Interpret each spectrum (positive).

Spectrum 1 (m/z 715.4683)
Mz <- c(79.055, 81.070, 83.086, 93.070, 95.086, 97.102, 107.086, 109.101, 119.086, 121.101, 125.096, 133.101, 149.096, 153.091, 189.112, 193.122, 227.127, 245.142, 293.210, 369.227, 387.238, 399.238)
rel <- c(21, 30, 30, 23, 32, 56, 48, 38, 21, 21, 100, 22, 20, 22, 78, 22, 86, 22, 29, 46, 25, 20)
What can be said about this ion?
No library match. No formula scored well. Fragments with one fitting formula: 119.086 C9H11+, 109.101 C8H13+, 107.086 C8H11+, 97.102 C7H13+, 95.086 C7H11+, 93.070 C7H9+, 83.086 C6H11+, 81.070 C6H9+, 79.055 C6H7+. It comes off at 308 s.

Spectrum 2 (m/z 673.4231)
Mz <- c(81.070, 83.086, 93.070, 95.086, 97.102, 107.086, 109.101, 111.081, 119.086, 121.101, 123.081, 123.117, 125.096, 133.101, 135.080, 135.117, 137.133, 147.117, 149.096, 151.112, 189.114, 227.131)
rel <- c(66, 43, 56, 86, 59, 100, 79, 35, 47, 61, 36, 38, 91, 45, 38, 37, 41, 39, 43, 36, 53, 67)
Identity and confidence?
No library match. No formula scored well. Fragments with one fitting formula: 151.112 C10H15O+, 147.117 C11H15+, 137.133 C10H17+, 135.117 C10H15+, 123.117 C9H15+, 119.086 C9H11+, 111.081 C7H11O+, 109.101 C8H13+, 107.086 C8H11+, 97.102 C7H13+, 95.086 C7H11+, 93.070 C7H9+, 83.086 C6H11+, 81.070 C6H9+. It comes off at 309 s.

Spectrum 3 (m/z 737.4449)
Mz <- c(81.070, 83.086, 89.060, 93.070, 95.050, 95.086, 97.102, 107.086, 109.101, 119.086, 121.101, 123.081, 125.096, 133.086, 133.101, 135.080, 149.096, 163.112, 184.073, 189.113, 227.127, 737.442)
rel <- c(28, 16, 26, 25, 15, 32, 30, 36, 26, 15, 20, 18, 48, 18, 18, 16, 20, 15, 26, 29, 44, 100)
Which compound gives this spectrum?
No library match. Formula candidates: C40H65O12+ 0.59. If right, neutral C40H64O12, [M+H]+. Under C40H65O12+: peaks explained: 227.127 C12H19O4+, 163.112 C11H15O+, 119.086 C9H11+, 109.101 C8H13+, 107.086 C8H11+, 97.102 C7H13+, 95.086 C7H11+, 95.050 C6H7O+, 93.070 C7H9+, 89.060 C4H9O2+, 83.086 C6H11+, 81.070 C6H9+. It comes off at 310 s.

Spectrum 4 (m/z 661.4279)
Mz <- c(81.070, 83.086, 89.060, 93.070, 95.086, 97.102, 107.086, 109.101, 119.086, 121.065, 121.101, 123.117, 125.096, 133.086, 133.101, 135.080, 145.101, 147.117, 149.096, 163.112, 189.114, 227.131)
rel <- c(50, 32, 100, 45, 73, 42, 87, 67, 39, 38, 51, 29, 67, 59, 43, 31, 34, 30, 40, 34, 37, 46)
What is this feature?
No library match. No formula scored well. Fragments with one fitting formula: 163.112 C11H15O+, 147.117 C11H15+, 145.101 C11H13+, 123.117 C9H15+, 121.065 C8H9O+, 119.086 C9H11+, 109.101 C8H13+, 107.086 C8H11+, 97.102 C7H13+, 95.086 C7H11+, 93.070 C7H9+, 89.060 C4H9O2+, 83.086 C6H11+, 81.070 C6H9+. It comes off at 311 s.

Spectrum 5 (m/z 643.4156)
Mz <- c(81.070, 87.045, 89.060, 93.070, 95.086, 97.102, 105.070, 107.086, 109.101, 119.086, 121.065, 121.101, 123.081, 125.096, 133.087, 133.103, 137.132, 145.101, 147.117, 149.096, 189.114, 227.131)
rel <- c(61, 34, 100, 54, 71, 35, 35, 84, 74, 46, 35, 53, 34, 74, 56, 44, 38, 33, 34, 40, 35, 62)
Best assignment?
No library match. Formula candidates: C33H59N2O10+ 0.26. Fragments with one fitting formula: 147.117 C11H15+, 145.101 C11H13+, 137.132 C10H17+, 121.065 C8H9O+, 119.086 C9H11+, 109.101 C8H13+, 107.086 C8H11+, 105.070 C8H9+, 97.102 C7H13+, 95.086 C7H11+, 93.070 C7H9+, 89.060 C4H9O2+, 87.045 C4H7O2+, 81.070 C6H9+. It comes off at 311 s.

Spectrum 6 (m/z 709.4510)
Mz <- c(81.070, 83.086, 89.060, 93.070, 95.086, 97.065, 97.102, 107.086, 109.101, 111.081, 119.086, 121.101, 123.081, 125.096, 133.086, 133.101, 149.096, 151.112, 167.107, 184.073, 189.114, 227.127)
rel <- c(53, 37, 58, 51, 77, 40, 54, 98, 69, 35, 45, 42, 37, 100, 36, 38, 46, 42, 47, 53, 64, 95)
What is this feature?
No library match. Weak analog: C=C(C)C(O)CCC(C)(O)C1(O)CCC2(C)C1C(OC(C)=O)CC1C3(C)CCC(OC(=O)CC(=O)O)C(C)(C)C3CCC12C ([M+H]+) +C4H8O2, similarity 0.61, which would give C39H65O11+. Formula candidates: C39H65O11+ 0.72. If right, neutral C39H64O11, [M+H]+. Under C39H65O11+: assigned ions: 227.127 C12H19O4+, 167.107 C10H15O2+, 151.112 C10H15O+, 119.086 C9H11+, 111.081 C7H11O+, 109.101 C8H13+, 107.086 C8H11+, 97.102 C7H13+, 97.065 C6H9O+, 95.086 C7H11+, 93.070 C7H9+, 83.086 C6H11+, 81.070 C6H9+. It comes off at 312 s.

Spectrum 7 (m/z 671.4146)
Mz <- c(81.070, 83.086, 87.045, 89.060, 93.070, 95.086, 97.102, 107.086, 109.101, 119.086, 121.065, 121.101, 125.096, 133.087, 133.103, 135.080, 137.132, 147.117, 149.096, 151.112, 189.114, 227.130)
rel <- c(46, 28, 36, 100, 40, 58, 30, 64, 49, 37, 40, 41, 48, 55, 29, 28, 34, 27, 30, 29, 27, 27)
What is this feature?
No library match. Formula candidates: C39H59O9+ 0.60. If right, neutral C39H58O9, [M+H]+. Under C39H59O9+: fragment formulas: 151.112 C10H15O+, 147.117 C11H15+, 137.132 C10H17+, 121.065 C8H9O+, 119.086 C9H11+, 109.101 C8H13+, 107.086 C8H11+, 97.102 C7H13+, 95.086 C7H11+, 93.070 C7H9+, 87.045 C4H7O2+, 83.086 C6H11+, 81.070 C6H9+. It comes off at 315 s.

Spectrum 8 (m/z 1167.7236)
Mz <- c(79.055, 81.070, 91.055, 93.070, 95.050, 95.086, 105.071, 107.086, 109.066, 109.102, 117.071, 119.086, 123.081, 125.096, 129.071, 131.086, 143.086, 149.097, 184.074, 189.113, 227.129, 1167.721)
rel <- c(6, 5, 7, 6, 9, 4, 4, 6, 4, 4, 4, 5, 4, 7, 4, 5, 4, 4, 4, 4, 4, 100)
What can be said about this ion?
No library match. No formula scored well. Fragments with one fitting formula: 143.086 C11H11+, 131.086 C10H11+, 117.071 C9H9+, 109.102 C8H13+, 109.066 C7H9O+, 107.086 C8H11+, 105.071 C8H9+, 95.086 C7H11+, 95.050 C6H7O+, 93.070 C7H9+, 91.055 C7H7+, 81.070 C6H9+, 79.055 C6H7+. It comes off at 321 s.

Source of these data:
Source given for the study: drinking fountain
Acquired on: Q Exactive
Preparation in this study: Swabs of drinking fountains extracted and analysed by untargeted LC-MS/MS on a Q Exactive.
Setting: public drinking fountain
Material: drinking fountain swab
Dataset: Wide MS Course Human Habitat Group 5
Repository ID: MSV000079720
